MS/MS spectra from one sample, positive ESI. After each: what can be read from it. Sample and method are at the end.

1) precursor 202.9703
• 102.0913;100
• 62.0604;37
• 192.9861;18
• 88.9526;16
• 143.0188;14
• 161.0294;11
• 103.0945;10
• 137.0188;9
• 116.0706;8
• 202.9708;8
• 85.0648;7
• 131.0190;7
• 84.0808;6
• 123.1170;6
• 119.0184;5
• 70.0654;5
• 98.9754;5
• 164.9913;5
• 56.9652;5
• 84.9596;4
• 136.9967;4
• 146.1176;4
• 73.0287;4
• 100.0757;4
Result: No formula scored well. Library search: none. RT = 17 s

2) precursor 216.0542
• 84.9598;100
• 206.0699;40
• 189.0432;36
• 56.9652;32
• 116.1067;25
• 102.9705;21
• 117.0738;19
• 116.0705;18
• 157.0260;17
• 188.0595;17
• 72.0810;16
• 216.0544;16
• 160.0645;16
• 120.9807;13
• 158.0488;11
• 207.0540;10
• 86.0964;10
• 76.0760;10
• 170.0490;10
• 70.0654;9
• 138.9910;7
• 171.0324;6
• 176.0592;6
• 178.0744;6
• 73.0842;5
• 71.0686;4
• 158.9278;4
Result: Likely calcium adduct ion: CaC7H14NO4+. RT = 26 s

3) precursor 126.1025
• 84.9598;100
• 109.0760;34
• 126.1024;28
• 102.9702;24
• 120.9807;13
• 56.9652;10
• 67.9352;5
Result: Ion formula probably C6H12N3+. This spectrum alone may not be enough to confirm it. Some main peaks are unassigned, so the spectrum may be mixed. RT = 70 s

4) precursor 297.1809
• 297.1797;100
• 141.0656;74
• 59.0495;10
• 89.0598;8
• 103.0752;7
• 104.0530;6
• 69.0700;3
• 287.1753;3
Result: Ion formula probably C15H25N2O4+. RT = 148 s.
Peak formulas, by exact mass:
m/z 59.0495 C3H7O+
m/z 69.0700 C5H9+
m/z 103.0752 C5H11O2+
m/z 141.0656 C6H9N2O2+
m/z 297.1797 precursor

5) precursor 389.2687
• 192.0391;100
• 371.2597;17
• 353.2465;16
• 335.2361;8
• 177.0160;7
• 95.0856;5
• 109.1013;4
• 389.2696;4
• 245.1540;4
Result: Ion formula probably C24H37O4+. Some main peaks are unassigned, so the spectrum may be mixed. RT = 184 s

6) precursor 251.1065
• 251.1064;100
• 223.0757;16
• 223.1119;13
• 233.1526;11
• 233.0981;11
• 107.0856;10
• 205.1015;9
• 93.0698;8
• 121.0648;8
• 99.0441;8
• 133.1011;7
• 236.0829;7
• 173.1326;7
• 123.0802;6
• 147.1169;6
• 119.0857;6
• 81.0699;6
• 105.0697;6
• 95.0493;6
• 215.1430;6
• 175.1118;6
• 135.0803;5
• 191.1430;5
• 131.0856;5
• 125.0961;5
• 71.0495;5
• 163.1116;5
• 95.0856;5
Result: Composition C17H15O2+; not identified further. RT = 211 s

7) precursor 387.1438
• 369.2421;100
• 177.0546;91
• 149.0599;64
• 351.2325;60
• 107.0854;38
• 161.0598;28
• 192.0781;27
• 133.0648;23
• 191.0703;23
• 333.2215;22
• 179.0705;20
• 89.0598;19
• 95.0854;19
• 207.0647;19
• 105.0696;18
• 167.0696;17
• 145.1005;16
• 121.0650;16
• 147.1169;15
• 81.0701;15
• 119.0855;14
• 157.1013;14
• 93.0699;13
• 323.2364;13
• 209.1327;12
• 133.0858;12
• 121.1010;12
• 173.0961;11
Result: Ion formula probably C21H23O7+. RT = 220 s.
Peak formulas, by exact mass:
m/z 81.0701 C6H9+
m/z 89.0598 C4H9O2+
m/z 93.0699 C7H9+
m/z 95.0854 C7H11+
m/z 105.0696 C8H9+
m/z 107.0854 C8H11+
m/z 119.0855 C9H11+
m/z 121.0650 C8H9O+
m/z 121.1010 C9H13+
m/z 133.0648 C9H9O+
m/z 133.0858 C6H13O3+
m/z 145.1005 C11H13+
m/z 147.1169 C11H15+
m/z 149.0599 C9H9O2+
m/z 157.1013 C12H13+
m/z 161.0598 C10H9O2+
m/z 167.0696 C9H11O3+
m/z 173.0961 C12H13O+
m/z 177.0546 C10H9O3+
m/z 179.0705 C10H11O3+
m/z 191.0703 C11H11O3+
m/z 192.0781 C11H12O3+•
m/z 207.0647 C11H11O4+
m/z 209.1327 C16H17+
Ranked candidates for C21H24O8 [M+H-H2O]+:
Nitidanin, COc1cc(C2Oc3cc(C=CCO)cc(OC)c3OC2CO)cc(OC)c1O: 0.14
Mallotophenone, COc1c(C)c(O)c(C(C)=O)c(O)c1Cc1c(O)c(C(C)=O)c(O)c(C)c1OC: 0.03
something else: 0.83

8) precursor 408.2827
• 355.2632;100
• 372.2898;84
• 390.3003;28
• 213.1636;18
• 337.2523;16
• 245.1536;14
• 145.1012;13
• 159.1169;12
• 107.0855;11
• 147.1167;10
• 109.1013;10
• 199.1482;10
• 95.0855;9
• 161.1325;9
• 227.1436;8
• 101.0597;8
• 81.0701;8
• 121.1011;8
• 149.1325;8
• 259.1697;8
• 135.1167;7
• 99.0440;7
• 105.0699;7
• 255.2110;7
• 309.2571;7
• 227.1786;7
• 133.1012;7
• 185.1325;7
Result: Low-mass fragments fit 161.1325 C12H17+, 159.1169 C12H15+, 149.1325 C11H17+, 147.1167 C11H15+, 145.1012 C11H13+, 135.1167 C10H15+, 133.1012 C10H13+, 121.1011 C9H13+, 109.1013 C8H13+, 107.0855 C8H11+, 105.0699 C8H9+, 101.0597 C5H9O2+, 99.0440 C5H7O2+, 95.0855 C7H11+, 81.0701 C6H9+. No formula scored well. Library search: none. RT = 242 s

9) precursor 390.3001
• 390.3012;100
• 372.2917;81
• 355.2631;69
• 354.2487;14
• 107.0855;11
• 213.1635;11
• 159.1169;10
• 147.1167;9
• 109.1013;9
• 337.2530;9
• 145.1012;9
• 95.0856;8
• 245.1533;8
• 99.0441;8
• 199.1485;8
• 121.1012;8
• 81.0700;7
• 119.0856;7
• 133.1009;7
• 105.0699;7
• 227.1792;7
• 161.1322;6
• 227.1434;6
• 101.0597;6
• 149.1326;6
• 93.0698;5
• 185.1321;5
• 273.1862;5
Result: Composition C24H40NO3+; not identified further. Likely class: Steroids and steroid derivatives. RT = 244 s.
Peak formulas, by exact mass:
m/z 81.0700 C6H9+
m/z 93.0698 C7H9+
m/z 95.0856 C7H11+
m/z 99.0441 C5H7O2+
m/z 101.0597 C5H9O2+
m/z 105.0699 C8H9+
m/z 107.0855 C8H11+
m/z 109.1013 C8H13+
m/z 119.0856 C9H11+
m/z 121.1012 C9H13+
m/z 133.1009 C10H13+
m/z 145.1012 C11H13+
m/z 147.1167 C11H15+
m/z 149.1326 C11H17+
m/z 159.1169 C12H15+
m/z 161.1322 C12H17+
m/z 185.1321 C14H17+
m/z 199.1485 C15H19+
m/z 213.1635 C16H21+
m/z 227.1792 C17H23+
m/z 245.1533 C16H21O2+
m/z 337.2530 C24H33O+ loss of 2 H2O + NH3
m/z 355.2631 C24H35O2+ loss of H2O + NH3
m/z 390.3012 precursor
Ranked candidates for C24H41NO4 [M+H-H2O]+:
CC(CCC(=O)O)C1CCC2C3C(O)CC4CC(N)CCC4(C)C3CC(O)C12C: 0.16
something else: 0.84

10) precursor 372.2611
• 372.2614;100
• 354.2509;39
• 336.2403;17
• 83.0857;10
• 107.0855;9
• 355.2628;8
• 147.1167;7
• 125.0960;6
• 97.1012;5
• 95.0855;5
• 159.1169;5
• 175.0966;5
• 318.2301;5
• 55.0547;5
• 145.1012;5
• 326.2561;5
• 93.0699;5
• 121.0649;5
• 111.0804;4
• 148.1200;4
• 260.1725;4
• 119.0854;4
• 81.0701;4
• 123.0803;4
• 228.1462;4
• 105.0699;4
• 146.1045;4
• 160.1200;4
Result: Composition C24H35O3+; not identified further. The selected precursor is its M+1 isotope peak. RT = 250 s

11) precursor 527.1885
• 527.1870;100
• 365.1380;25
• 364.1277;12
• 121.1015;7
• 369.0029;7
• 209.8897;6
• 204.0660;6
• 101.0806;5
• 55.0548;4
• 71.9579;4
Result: Ion formula probably C26H32NaO10+. RT = 259 s.
Peak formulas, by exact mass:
m/z 55.0548 C4H7+
m/z 121.1015 C9H13+
m/z 364.1277 C20H21NaO5+•
m/z 365.1380 C22H21O5+
m/z 527.1870 precursor

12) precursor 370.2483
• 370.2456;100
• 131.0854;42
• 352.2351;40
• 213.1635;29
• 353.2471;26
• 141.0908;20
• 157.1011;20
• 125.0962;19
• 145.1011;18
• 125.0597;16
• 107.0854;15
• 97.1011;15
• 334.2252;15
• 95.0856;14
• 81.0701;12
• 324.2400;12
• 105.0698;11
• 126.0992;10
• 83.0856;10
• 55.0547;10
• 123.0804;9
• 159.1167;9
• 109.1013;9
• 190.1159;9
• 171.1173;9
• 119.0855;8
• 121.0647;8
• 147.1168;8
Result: Low-mass fragments fit 171.1173 C13H15+, 159.1167 C12H15+, 157.1011 C12H13+, 147.1168 C11H15+, 145.1011 C11H13+, 141.0908 C8H13O2+, 131.0854 C10H11+, 125.0962 C8H13O+, 125.0597 C7H9O2+, 123.0804 C8H11O+, 121.0647 C8H9O+, 119.0855 C9H11+, 109.1013 C8H13+, 107.0854 C8H11+, 105.0698 C8H9+, 97.1011 C7H13+, 95.0856 C7H11+, 83.0856 C6H11+, 81.0701 C6H9+, 55.0547 C4H7+. No formula scored well. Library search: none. RT = 265 s

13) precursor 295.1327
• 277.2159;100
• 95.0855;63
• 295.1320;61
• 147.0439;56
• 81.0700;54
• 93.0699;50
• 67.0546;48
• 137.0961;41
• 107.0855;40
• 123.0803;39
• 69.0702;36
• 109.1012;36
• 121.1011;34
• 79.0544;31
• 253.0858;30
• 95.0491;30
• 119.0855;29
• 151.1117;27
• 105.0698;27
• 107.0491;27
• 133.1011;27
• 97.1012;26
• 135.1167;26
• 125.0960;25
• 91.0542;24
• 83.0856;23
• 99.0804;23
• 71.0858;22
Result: Ion formula probably C19H19O3+. RT = 268 s.
Peak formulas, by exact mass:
m/z 67.0546 C5H7+
m/z 69.0702 C5H9+
m/z 71.0858 C5H11+
m/z 79.0544 C6H7+
m/z 81.0700 C6H9+
m/z 83.0856 C6H11+
m/z 91.0542 C7H7+
m/z 93.0699 C7H9+
m/z 95.0491 C6H7O+
m/z 95.0855 C7H11+
m/z 97.1012 C7H13+
m/z 99.0804 C6H11O+
m/z 105.0698 C8H9+
m/z 107.0491 C7H7O+
m/z 107.0855 C8H11+
m/z 109.1012 C8H13+
m/z 119.0855 C9H11+
m/z 121.1011 C9H13+
m/z 123.0803 C8H11O+
m/z 125.0960 C8H13O+
m/z 133.1011 C10H13+
m/z 137.0961 C9H13O+
m/z 147.0439 C9H7O2+
m/z 253.0858 C16H13O3+ loss of C3H6
m/z 295.1320 precursor

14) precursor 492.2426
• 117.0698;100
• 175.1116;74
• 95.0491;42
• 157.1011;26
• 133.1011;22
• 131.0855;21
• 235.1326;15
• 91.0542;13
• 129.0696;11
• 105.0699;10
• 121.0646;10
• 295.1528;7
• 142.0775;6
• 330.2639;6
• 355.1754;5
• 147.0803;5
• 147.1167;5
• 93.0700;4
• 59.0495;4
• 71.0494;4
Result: C22H38NO11+; most likely C22H34O11 as [M+NH4]+. No structure assigned. RT = 270 s.
Peak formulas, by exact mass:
m/z 59.0495 C3H7O+
m/z 71.0494 C4H7O+
m/z 91.0542 C7H7+
m/z 93.0700 C7H9+
m/z 95.0491 C6H7O+
m/z 105.0699 C8H9+
m/z 117.0698 C9H9+
m/z 121.0646 C8H9O+
m/z 129.0696 C10H9+
m/z 131.0855 C10H11+
m/z 133.1011 C10H13+
m/z 147.0803 C10H11O+
m/z 147.1167 C11H15+
m/z 157.1011 C12H13+
m/z 175.1116 C12H15O+
m/z 235.1326 C14H19O3+
m/z 295.1528 C16H23O5+
m/z 330.2639 C18H36NO4+
m/z 355.1754 C18H27O7+

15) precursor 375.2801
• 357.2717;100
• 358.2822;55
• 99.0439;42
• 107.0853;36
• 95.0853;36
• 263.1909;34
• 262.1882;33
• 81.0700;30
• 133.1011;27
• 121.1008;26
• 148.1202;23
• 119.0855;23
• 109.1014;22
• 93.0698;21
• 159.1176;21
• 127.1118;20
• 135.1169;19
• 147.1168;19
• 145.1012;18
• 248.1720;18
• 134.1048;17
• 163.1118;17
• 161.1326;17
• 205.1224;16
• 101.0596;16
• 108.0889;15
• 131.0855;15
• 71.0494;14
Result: Low-mass fragments fit 163.1118 C11H15O+, 161.1326 C12H17+, 147.1168 C11H15+, 145.1012 C11H13+, 135.1169 C10H15+, 133.1011 C10H13+, 131.0855 C10H11+, 127.1118 C8H15O+, 121.1008 C9H13+, 119.0855 C9H11+, 109.1014 C8H13+, 107.0853 C8H11+, 101.0596 C5H9O2+, 99.0439 C5H7O2+, 95.0853 C7H11+, 93.0698 C7H9+, 81.0700 C6H9+, 71.0494 C4H7O+. No formula scored well. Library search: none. RT = 275 s

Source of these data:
Source given for the study: environmental samples
Mass spectrometer: Q Exactive
Sample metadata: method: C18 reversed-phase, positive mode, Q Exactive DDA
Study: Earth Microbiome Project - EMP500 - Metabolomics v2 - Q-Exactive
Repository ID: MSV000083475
